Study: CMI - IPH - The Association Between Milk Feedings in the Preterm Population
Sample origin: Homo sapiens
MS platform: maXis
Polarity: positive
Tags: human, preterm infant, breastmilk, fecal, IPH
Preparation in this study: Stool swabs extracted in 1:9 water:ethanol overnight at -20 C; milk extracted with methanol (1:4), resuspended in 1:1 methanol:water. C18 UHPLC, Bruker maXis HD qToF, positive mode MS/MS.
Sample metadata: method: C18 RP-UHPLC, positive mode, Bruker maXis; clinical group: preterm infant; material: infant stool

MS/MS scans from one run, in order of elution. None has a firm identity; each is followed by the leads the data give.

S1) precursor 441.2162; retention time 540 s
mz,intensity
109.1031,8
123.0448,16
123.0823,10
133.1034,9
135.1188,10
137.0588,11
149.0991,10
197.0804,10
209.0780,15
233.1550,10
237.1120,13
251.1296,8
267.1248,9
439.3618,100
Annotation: By mass alone: 123.0448 C7H7O2+.

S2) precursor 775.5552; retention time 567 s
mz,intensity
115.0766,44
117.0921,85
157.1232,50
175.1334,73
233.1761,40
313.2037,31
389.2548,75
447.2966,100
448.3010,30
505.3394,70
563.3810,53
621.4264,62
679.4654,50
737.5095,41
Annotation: By mass alone: 157.1232 C9H17O2+.

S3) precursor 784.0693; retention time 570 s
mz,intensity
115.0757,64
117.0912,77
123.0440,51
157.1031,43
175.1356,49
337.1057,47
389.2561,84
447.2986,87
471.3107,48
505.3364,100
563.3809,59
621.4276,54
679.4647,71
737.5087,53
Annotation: By mass alone: 117.0912 C6H13O2+, 115.0757 C6H11O2+.

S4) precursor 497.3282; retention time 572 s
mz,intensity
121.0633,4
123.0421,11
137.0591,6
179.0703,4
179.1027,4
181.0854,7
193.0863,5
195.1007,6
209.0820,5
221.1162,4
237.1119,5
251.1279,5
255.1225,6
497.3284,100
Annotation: Unknown.

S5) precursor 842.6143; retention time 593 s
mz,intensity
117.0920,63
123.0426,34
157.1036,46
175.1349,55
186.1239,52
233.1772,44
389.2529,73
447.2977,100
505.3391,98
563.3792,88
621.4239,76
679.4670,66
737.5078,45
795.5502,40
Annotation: By mass alone: 117.0920 C6H13O2+.

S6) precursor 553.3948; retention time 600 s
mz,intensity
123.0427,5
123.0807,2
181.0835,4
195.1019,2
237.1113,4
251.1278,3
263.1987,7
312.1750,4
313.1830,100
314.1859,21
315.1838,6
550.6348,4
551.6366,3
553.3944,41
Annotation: Tentative composition C30H58NaO5S+.
Peaks: m/z 553.3944 C30H58NaO5S+ (precursor) | m/z 313.1830 C17H29O3S+ | m/z 181.0835 C8H14NaO3+
Possible structures for C30H58O5S [M+Na]+ (probability): Didodecyl 3,3'-sulphinylbispropionate, CCCCCCCCCCCCOC(=O)CC[S+]([O-])CCC(=O)OCCCCCCCCCCCC (35%) | something else (65%)

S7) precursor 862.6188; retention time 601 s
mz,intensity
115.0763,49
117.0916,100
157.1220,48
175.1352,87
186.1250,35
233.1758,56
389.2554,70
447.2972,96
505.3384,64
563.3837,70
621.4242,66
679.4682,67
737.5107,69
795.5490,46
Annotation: By mass alone: 117.0916 C6H13O2+, 115.0763 C6H11O2+.

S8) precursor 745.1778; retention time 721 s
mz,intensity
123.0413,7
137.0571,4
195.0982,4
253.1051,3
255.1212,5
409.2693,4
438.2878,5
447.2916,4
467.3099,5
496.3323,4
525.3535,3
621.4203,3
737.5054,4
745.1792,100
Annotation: No annotation.
